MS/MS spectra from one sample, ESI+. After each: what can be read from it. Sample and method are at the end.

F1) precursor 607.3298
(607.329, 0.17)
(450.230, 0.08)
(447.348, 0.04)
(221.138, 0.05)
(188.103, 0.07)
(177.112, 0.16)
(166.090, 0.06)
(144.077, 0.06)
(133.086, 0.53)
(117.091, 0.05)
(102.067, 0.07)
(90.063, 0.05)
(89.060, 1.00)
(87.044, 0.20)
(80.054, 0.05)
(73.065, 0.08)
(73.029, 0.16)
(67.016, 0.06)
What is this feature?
Ion formula probably C29H51O13+. This scan alone may not settle the call. Retention 245 s.
Possible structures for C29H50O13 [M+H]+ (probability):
- O=Cc1ccc(OCCOCCOCCOCCOCCOCCOCCOCCOCCOCCOCCO)cc1: 0.15
- none of these: 0.85
Assigned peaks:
- m/z 73.029 C3H5O2+
- m/z 73.065 C4H9O+
- m/z 87.044 C4H7O2+
- m/z 89.060 C4H9O2+
- m/z 117.091 C6H13O2+
- m/z 177.112 C8H17O4+
- m/z 221.138 C10H21O5+
- m/z 607.329 precursor

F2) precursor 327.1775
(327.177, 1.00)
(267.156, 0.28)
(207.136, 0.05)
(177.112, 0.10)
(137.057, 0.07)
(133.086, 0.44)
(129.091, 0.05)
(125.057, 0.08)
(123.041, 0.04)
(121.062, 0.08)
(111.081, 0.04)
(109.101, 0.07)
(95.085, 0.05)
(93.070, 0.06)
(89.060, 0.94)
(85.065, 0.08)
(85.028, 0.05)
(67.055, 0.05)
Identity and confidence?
Likely formula C15H28O6 ([M+Na]+, ion C15H28NaO6+). Retention 245 s.
Assigned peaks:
- m/z 67.055 C5H7+
- m/z 85.028 C4H5O2+
- m/z 85.065 C5H9O+
- m/z 89.060 C4H9O2+
- m/z 93.070 C7H9+
- m/z 95.085 C7H11+
- m/z 109.101 C8H13+
- m/z 111.081 C7H11O+
- m/z 121.062 C6H10NaO+
- m/z 123.041 C5H8NaO2+
- m/z 125.057 C5H10NaO2+
- m/z 129.091 C7H13O2+ (loss of C8H15NaO4)
- m/z 137.057 C6H10NaO2+ (loss of C9H18O4)
- m/z 177.112 C8H17O4+ (loss of C7H11NaO2)
- m/z 207.136 C11H20NaO2+ (loss of C4H8O4)
- m/z 267.156 C13H24NaO4+ (loss of C2H4O2)
- m/z 327.177 precursor

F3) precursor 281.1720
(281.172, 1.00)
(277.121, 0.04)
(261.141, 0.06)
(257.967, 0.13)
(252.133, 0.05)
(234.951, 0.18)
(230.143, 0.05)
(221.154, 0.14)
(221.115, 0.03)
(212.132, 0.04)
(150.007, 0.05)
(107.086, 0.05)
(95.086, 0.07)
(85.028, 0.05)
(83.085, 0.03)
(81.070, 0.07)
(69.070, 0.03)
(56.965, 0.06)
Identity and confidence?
By mass alone: 95.086 C7H11+, 85.028 C4H5O2+, 83.085 C6H11+, 81.070 C6H9+, 69.070 C5H9+. Retention 247 s.

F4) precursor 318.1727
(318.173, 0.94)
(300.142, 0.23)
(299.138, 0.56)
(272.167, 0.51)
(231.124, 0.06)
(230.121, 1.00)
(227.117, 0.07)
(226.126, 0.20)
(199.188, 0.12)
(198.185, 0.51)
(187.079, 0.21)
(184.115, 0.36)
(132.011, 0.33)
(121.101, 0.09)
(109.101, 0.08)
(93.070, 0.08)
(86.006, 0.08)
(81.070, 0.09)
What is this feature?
Likely formula C15H27NO4S ([M+H]+, ion C15H28NO4S+). Retention 248 s.
Assigned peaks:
- m/z 81.070 C6H9+
- m/z 86.006 C3H4NS+
- m/z 93.070 C7H9+
- m/z 109.101 C8H13+
- m/z 121.101 C9H13+ (loss of C6H15NO4S)
- m/z 132.011 C4H6NO2S+ (loss of C11H22O2)
- m/z 184.115 C10H18NS+ (loss of C5H10O4)
- m/z 187.079 C9H15O2S+ (loss of C6H13NO2)
- m/z 198.185 C12H24NO+ (loss of C3H4O3S)
- m/z 226.126 C12H20NOS+ (loss of C3H8O3)
- m/z 230.121 C11H20NO2S+ (loss of C4H8O2)
- m/z 272.167 C14H26NO2S+ (loss of CH2O2)
- m/z 318.173 precursor

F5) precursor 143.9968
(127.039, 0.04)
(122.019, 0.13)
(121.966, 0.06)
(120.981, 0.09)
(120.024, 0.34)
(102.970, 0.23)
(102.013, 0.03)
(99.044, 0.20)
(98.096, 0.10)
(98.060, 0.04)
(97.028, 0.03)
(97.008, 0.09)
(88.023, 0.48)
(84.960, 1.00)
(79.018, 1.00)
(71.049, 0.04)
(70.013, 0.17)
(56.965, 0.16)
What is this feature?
Likely inorganic or metal-containing ion. This scan alone may not settle the call. Retention 250 s.

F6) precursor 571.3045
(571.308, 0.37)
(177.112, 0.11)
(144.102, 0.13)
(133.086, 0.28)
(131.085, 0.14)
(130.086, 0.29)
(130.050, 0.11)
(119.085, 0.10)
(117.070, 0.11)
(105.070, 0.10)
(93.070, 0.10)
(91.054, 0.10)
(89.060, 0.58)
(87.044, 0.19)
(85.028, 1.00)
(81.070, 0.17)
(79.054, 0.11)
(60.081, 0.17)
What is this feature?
By mass alone: 144.102 C7H14NO2+, 131.085 C10H11+, 130.086 C6H12NO2+, 130.050 C5H8NO3+, 119.085 C9H11+, 117.070 C9H9+, 105.070 C8H9+, 93.070 C7H9+, 91.054 C7H7+, 89.060 C4H9O2+, 87.044 C4H7O2+, 85.028 C4H5O2+, 81.070 C6H9+, 79.054 C6H7+, 60.081 C3H10N+. Often a marker: 89.060 (polyethylene glycol unit), 85.028 (the acylcarnitine marker); isomers are possible. Ranked ion formulas (unconfirmed): C28H47N2O8S+ 0.43. Retention 250 s.

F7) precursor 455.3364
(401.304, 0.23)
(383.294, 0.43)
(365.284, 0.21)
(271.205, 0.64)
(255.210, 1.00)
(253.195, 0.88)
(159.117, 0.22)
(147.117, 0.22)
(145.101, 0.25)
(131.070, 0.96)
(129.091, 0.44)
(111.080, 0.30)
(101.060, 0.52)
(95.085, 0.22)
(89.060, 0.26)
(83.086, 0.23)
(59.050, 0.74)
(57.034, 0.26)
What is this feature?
Mass differences fit 3 H2O to 401.304. By mass alone: 159.117 C12H15+, 147.117 C11H15+, 145.101 C11H13+, 131.070 C6H11O3+, 129.091 C7H13O2+, 111.080 C7H11O+, 101.060 C5H9O2+, 95.085 C7H11+, 89.060 C4H9O2+, 83.086 C6H11+, 59.050 C3H7O+, 57.034 C3H5O+. Often a marker: 89.060 (polyethylene glycol unit); isomers are possible. Ranked ion formulas (unconfirmed): C26H47O6+ 0.24. Retention 253 s.

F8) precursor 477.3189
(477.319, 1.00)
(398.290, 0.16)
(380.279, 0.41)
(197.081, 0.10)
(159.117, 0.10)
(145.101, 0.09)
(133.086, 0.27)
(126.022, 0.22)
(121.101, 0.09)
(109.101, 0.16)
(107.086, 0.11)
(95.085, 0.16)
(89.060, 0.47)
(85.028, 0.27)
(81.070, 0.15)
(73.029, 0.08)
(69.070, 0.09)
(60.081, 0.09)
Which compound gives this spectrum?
By mass alone: 159.117 C12H15+, 145.101 C11H13+, 121.101 C9H13+, 109.101 C8H13+, 107.086 C8H11+, 95.085 C7H11+, 89.060 C4H9O2+, 85.028 C4H5O2+, 81.070 C6H9+, 73.029 C3H5O2+, 69.070 C5H9+, 60.081 C3H10N+. Often a marker: 89.060 (polyethylene glycol unit), 85.028 (the acylcarnitine marker); isomers are possible. Retention 253 s.

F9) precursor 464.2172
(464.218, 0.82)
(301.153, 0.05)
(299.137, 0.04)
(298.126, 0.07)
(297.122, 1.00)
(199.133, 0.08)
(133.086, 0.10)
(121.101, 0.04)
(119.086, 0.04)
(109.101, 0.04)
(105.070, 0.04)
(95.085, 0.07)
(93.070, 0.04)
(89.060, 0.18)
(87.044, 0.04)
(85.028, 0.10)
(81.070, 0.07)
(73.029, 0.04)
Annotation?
Ion formula probably C26H30N3O5+. Retention 253 s.
Assigned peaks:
- m/z 73.029 C3H5O2+
- m/z 81.070 C6H9+
- m/z 85.028 C4H5O2+
- m/z 93.070 C7H9+
- m/z 95.085 C7H11+
- m/z 105.070 C8H9+
- m/z 109.101 C8H13+
- m/z 121.101 C9H13+
- m/z 199.133 C11H19O3+
- m/z 297.122 C17H17N2O3+ (loss of C9H13NO2)
- m/z 464.218 precursor

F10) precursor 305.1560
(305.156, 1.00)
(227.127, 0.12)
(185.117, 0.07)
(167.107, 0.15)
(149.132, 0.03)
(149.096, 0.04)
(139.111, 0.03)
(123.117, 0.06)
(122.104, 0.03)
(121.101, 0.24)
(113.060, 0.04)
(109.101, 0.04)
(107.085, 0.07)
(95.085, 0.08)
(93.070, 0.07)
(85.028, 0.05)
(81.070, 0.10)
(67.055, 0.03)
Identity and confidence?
[M+Na]+ of C12H26O7; probably Hexaethylene glycol, OCCOCCOCCOCCOCCOCCO or a near isomer. This ion alone may not settle the call. Retention 254 s.
Assigned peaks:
- m/z 67.055 C5H7+
- m/z 81.070 C6H9+
- m/z 85.028 C4H5O2+
- m/z 93.070 C7H9+
- m/z 95.085 C7H11+
- m/z 107.085 C8H11+ (loss of C4H15NaO7)
- m/z 109.101 C8H13+ (loss of C4H13NaO7)
- m/z 113.060 C6H9O2+ (loss of C6H17NaO5)
- m/z 121.101 C9H13+ (loss of C3H13NaO7)
- m/z 123.117 C9H15+ (loss of C3H11NaO7)
- m/z 139.111 C9H15O+ (loss of C3H11NaO6)
- m/z 149.096 C10H13O+ (loss of C2H13NaO6)
- m/z 149.132 C11H17+ (loss of CH9NaO7)
- m/z 167.107 C10H15O2+ (loss of C2H11NaO5)
- m/z 185.117 C10H17O3+ (loss of C2H9NaO4)
- m/z 227.127 C12H19O4+ (loss of H7NaO3)
- m/z 305.156 precursor

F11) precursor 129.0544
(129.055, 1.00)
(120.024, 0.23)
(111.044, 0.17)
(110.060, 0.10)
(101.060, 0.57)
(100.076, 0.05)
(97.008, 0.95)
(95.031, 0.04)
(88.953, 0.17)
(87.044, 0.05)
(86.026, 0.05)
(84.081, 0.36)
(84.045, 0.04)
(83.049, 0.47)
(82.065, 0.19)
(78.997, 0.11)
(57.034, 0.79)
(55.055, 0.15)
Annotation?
Mass differences fit H2O to 111.044, CO to 101.060, CH2O2 to 83.049, C2H2O3 to 55.055. By mass alone: 111.044 C6H7O2+, 101.060 C5H9O2+, 83.049 C5H7O+, 57.034 C3H5O+, 55.055 C4H7+. Retention 254 s.

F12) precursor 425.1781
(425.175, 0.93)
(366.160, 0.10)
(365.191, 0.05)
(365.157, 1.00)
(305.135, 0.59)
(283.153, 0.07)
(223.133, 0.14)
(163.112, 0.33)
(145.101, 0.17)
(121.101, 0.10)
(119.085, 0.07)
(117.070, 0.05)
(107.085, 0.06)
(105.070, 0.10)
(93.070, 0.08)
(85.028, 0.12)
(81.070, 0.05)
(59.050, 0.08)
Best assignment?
Mass differences fit C2H4O2 to 365.157. By mass alone: 163.112 C11H15O+, 145.101 C11H13+, 121.101 C9H13+, 119.085 C9H11+, 107.085 C8H11+, 105.070 C8H9+, 93.070 C7H9+, 85.028 C4H5O2+, 81.070 C6H9+, 59.050 C3H7O+. Ranked ion formulas (unconfirmed): C19H30NaO9+ 0.25. Retention 256 s.

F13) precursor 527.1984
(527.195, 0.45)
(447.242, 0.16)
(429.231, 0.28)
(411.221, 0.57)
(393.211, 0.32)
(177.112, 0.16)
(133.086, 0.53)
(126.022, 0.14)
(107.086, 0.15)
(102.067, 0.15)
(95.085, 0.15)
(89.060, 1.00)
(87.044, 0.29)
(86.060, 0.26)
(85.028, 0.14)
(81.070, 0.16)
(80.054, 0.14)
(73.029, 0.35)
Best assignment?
Mass differences fit SO3 to 447.242. By mass alone: 107.086 C8H11+, 95.085 C7H11+, 89.060 C4H9O2+, 87.044 C4H7O2+, 86.060 C4H8NO+, 85.028 C4H5O2+, 81.070 C6H9+, 73.029 C3H5O2+. Often a marker: 89.060 (polyethylene glycol unit); isomers are possible. Retention 256 s.

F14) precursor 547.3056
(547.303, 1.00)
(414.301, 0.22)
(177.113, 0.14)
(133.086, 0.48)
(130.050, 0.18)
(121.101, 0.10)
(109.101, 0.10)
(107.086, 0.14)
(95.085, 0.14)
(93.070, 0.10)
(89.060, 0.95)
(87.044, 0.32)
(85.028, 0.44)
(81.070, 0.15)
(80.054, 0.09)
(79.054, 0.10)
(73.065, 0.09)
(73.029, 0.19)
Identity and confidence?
By mass alone: 130.050 C5H8NO3+, 121.101 C9H13+, 109.101 C8H13+, 107.086 C8H11+, 95.085 C7H11+, 93.070 C7H9+, 89.060 C4H9O2+, 87.044 C4H7O2+, 85.028 C4H5O2+, 81.070 C6H9+, 79.054 C6H7+, 73.065 C4H9O+, 73.029 C3H5O2+. Often a marker: 89.060 (polyethylene glycol unit); isomers are possible. Retention 258 s.

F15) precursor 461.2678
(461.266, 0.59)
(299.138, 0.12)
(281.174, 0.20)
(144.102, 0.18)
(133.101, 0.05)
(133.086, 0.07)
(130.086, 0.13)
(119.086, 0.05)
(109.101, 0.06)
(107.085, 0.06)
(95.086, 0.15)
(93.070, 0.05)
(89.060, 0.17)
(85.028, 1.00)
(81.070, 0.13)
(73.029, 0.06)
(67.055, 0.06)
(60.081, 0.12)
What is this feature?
By mass alone: 144.102 C7H14NO2+, 130.086 C6H12NO2+, 109.101 C8H13+, 107.085 C8H11+, 95.086 C7H11+, 89.060 C4H9O2+, 85.028 C4H5O2+, 81.070 C6H9+, 73.029 C3H5O2+, 67.055 C5H7+, 60.081 C3H10N+. Often a marker: 89.060 (polyethylene glycol unit), 85.028 (the acylcarnitine marker); isomers are possible. Ranked ion formulas (unconfirmed): C22H41N2O6S+ 0.24. Retention 259 s.

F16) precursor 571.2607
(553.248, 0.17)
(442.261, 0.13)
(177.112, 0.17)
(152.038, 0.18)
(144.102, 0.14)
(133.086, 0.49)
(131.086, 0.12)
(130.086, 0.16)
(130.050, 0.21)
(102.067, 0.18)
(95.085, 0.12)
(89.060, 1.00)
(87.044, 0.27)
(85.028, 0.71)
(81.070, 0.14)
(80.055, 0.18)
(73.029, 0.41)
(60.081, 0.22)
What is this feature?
By mass alone: 144.102 C7H14NO2+, 131.086 C10H11+, 130.086 C6H12NO2+, 130.050 C5H8NO3+, 95.085 C7H11+, 89.060 C4H9O2+, 87.044 C4H7O2+, 85.028 C4H5O2+, 81.070 C6H9+, 73.029 C3H5O2+, 60.081 C3H10N+. Often a marker: 89.060 (polyethylene glycol unit), 85.028 (the acylcarnitine marker); isomers are possible. Ranked ion formulas (unconfirmed): C25H39N4O11+ 0.28. Retention 259 s.

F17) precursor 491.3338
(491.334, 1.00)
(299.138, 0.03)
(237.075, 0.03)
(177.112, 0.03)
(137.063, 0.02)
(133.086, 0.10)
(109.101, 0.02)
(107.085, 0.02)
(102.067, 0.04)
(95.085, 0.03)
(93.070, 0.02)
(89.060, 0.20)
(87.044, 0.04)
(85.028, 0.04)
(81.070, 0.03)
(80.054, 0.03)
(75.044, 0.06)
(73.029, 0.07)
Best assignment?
Likely formula C27H48O6 ([M+Na]+, ion C27H48NaO6+). Retention 259 s.
Assigned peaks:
- m/z 73.029 C3H5O2+
- m/z 75.044 C3H7O2+
- m/z 81.070 C6H9+
- m/z 85.028 C4H5O2+
- m/z 87.044 C4H7O2+
- m/z 93.070 C7H9+
- m/z 95.085 C7H11+
- m/z 107.085 C8H11+
- m/z 109.101 C8H13+
- m/z 491.334 precursor

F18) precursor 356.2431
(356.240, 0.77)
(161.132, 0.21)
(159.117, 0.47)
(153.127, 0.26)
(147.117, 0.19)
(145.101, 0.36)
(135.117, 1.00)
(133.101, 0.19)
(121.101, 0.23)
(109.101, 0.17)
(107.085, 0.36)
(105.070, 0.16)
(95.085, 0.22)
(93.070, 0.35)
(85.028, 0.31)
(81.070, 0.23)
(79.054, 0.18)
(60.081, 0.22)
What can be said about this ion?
Ranked ion formulas (unconfirmed): C19H34NO5+ 0.90. Under C19H34NO5+: main product ions: 161.132 C12H17+, 159.117 C12H15+, 153.127 C10H17O+, 147.117 C11H15+, 145.101 C11H13+, 135.117 C10H15+, 121.101 C9H13+, 109.101 C8H13+, 107.085 C8H11+, 105.070 C8H9+, 95.085 C7H11+, 93.070 C7H9+, 85.028 C4H5O2+, 81.070 C6H9+, 79.054 C6H7+, 60.081 C3H10N+. Retention 262 s.

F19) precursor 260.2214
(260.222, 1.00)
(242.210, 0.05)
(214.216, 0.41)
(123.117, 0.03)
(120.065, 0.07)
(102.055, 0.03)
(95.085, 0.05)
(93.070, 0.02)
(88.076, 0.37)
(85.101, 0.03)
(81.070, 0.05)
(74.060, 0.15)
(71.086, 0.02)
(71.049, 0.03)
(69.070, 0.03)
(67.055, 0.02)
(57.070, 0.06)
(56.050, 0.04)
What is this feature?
Likely formula C14H29NO3 ([M+H]+, ion C14H30NO3+). Retention 262 s.
Possible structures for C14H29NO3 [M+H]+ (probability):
- CCCCCCCCCCN(CCO)CC(=O)O (in silico): 0.07
- CCCCCCCCCCNC(C(=O)O)C(C)O: 0.04
- none of these: 0.89
Assigned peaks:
- m/z 56.050 C3H6N+
- m/z 57.070 C4H9+
- m/z 67.055 C5H7+ (loss of C9H23NO3)
- m/z 69.070 C5H9+ (loss of C9H21NO3)
- m/z 71.049 C4H7O+ (loss of C10H23NO2)
- m/z 71.086 C5H11+ (loss of C9H19NO3)
- m/z 74.060 C3H8NO+ (loss of C11H22O2)
- m/z 81.070 C6H9+ (loss of C8H21NO3)
- m/z 85.101 C6H13+ (loss of C8H17NO3)
- m/z 88.076 C4H10NO+ (loss of C10H20O2)
- m/z 93.070 C7H9+ (loss of C7H21NO3)
- m/z 95.085 C7H11+ (loss of C7H19NO3)
- m/z 102.055 C4H8NO2+ (loss of C10H22O)
- m/z 120.065 C4H10NO3+ (loss of C10H20)
- m/z 123.117 C9H15+ (loss of C5H15NO3)
- m/z 214.216 C13H28NO+ (loss of CH2O2)
- m/z 242.210 C14H28NO2+ (loss of H2O)
- m/z 260.222 precursor

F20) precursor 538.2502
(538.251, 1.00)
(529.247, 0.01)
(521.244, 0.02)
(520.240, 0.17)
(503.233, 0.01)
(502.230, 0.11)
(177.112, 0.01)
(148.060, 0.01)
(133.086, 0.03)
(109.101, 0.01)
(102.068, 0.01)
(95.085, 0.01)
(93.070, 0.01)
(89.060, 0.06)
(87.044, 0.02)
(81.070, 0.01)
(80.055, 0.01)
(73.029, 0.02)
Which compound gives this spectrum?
Mass differences fit H2O to 520.240, 2 H2O to 502.230. Ranked ion formulas (unconfirmed): C23H40NO13+ 0.73. The first would be C23H39NO13 as [M+H]+. Under C23H40NO13+: fragments: 520.240 C23H38NO12+, 502.230 C23H36NO11+, 177.112 C8H17O4+, 148.060 C5H10NO4+, 109.101 C8H13+, 95.085 C7H11+, 93.070 C7H9+, 89.060 C4H9O2+, 87.044 C4H7O2+, 81.070 C6H9+, 73.029 C3H5O2+. Retention 263 s.

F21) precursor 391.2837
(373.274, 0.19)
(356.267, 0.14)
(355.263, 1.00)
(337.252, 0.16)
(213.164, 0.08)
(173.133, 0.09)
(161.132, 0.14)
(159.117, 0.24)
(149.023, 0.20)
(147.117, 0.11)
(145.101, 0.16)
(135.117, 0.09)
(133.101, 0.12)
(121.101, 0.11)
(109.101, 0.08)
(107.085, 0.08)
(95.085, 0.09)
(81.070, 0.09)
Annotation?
[M+H-H2O]+ of C24H40O5; probably cholic acid, CC(CCC(=O)O)C1CCC2C3C(O)CC4CC(O)CCC4(C)C3CC(O)C12C or a near isomer. Retention 263 s.
Possible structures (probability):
- cholic acid, CC(CCC(=O)O)C1CCC2C3C(O)CC4CC(O)CCC4(C)C3CC(O)C12C as [M+H-H2O]+: 0.35
- CC(CCC(=O)O)C1CCC2C3CCC4CC(O)CCC4(C)C34OC4CC12C as [M+H]+: 0.04
- 3beta-Hydroxy-11-oxo-5beta-cholan-24-oic Acid, CC(CCC(=O)O)C1CCC2C3CCC4CC(O)CCC4(C)C3C(=O)CC12C as [M+H]+: 0.04
- CC(CCC(=O)O)C1CCC2C3C(O)CC4CC(O)CCC4(C)C3C(O)CC12C as [M+H-H2O]+: 0.04
- 3alpha,12alpha,15alpha-Trihydroxy-5beta-cholan-24-oic Acid, CC(CCC(=O)O)C1CC(O)C2C3CCC4CC(O)CCC4(C)C3CC(O)C12C as [M+H-H2O]+: 0.04
- none of these: 0.49
Assigned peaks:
- m/z 81.070 C6H9+
- m/z 95.085 C7H11+
- m/z 107.085 C8H11+
- m/z 109.101 C8H13+
- m/z 121.101 C9H13+
- m/z 135.117 C10H15+
- m/z 145.101 C11H13+
- m/z 147.117 C11H15+
- m/z 149.023 C8H5O3+
- m/z 159.117 C12H15+
- m/z 161.132 C12H17+
- m/z 173.133 C13H17+
- m/z 213.164 C16H21+ (loss of C8H18O4)
- m/z 337.252 C24H33O+ (loss of 3 H2O)
- m/z 355.263 C24H35O2+ (loss of 2 H2O)
- m/z 373.274 C24H37O3+ (loss of H2O)

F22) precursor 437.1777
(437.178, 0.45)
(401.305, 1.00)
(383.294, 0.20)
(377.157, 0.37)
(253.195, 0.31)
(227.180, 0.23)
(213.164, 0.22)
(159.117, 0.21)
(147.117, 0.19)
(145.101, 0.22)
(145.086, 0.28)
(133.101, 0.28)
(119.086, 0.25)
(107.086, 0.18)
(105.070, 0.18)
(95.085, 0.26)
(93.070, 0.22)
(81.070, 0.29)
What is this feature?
Likely formula C20H30O9 ([M+Na]+, ion C20H30NaO9+). Class: Carboxylic acids and derivatives. Retention 263 s.
Assigned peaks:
- m/z 81.070 C6H9+
- m/z 93.070 C7H9+
- m/z 95.085 C7H11+
- m/z 105.070 C8H9+
- m/z 107.086 C8H11+
- m/z 119.086 C9H11+
- m/z 145.086 C7H13O3+
- m/z 145.101 C11H13+
- m/z 147.117 C11H15+
- m/z 159.117 C12H15+
- m/z 213.164 C16H21+
- m/z 227.180 C17H23+
- m/z 377.157 C18H26NaO7+ (loss of C2H4O2)
- m/z 437.178 precursor

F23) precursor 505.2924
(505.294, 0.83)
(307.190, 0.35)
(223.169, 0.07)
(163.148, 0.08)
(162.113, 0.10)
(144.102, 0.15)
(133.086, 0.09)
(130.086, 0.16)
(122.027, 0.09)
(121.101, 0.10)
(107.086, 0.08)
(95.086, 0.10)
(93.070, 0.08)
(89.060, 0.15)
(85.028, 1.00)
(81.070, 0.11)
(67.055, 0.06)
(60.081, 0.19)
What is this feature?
Ion formula probably C30H42NaO5+. This ion alone may not settle the call. Retention 263 s.
Assigned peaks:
- m/z 67.055 C5H7+
- m/z 81.070 C6H9+
- m/z 85.028 C4H5O2+
- m/z 93.070 C7H9+
- m/z 95.086 C7H11+
- m/z 107.086 C8H11+
- m/z 121.101 C9H13+
- m/z 163.148 C12H19+
- m/z 223.169 C14H23O2+
- m/z 307.190 C18H27O4+ (loss of C12H15NaO)
- m/z 505.294 precursor

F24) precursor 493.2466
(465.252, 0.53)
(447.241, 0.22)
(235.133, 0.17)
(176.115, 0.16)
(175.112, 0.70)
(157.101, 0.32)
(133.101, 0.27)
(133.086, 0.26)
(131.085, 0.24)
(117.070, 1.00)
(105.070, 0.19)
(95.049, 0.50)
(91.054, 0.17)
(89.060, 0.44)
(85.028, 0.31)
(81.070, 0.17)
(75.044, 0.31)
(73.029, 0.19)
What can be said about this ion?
Mass differences fit CO to 465.252, CH2O2 to 447.241. By mass alone: 157.101 C12H13+, 131.085 C10H11+, 117.070 C9H9+, 105.070 C8H9+, 95.049 C6H7O+, 91.054 C7H7+, 89.060 C4H9O2+, 85.028 C4H5O2+, 81.070 C6H9+, 75.044 C3H7O2+, 73.029 C3H5O2+. Often a marker: 91.054 (benzyl or tropylium), 89.060 (polyethylene glycol unit); isomers are possible. Retention 264 s.

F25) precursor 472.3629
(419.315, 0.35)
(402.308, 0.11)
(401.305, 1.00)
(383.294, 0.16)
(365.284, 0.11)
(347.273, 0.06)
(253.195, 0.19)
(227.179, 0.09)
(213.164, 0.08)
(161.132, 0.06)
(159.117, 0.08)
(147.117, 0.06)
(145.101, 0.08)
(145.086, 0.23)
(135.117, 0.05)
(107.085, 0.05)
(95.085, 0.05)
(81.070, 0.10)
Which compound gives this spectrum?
Likely formula C26H46O6 ([M+NH4]+, ion C26H50NO6+). Class: Steroids and steroid derivatives. Retention 264 s.
Possible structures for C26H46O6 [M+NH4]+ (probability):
- 27-Norcholestanehexol, CC(CCC(O)C(O)CO)C1CCC2C3C(O)CC4CC(O)CCC4(C)C3CC(O)C12C: 0.44
- none of these: 0.56
Assigned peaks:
- m/z 81.070 C6H9+
- m/z 95.085 C7H11+
- m/z 107.085 C8H11+
- m/z 135.117 C10H15+
- m/z 145.086 C7H13O3+
- m/z 145.101 C11H13+
- m/z 147.117 C11H15+
- m/z 159.117 C12H15+
- m/z 161.132 C12H17+
- m/z 213.164 C16H21+
- m/z 227.179 C17H23+
- m/z 253.195 C19H25+
- m/z 383.294 C26H39O2+ (loss of H11NO4)
- m/z 401.305 C26H41O3+ (loss of H9NO3)
- m/z 419.315 C26H43O4+ (loss of 2 H2O + NH3)

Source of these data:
Organism or sample type: Homo sapiens
Acquired on: Q Exactive
Study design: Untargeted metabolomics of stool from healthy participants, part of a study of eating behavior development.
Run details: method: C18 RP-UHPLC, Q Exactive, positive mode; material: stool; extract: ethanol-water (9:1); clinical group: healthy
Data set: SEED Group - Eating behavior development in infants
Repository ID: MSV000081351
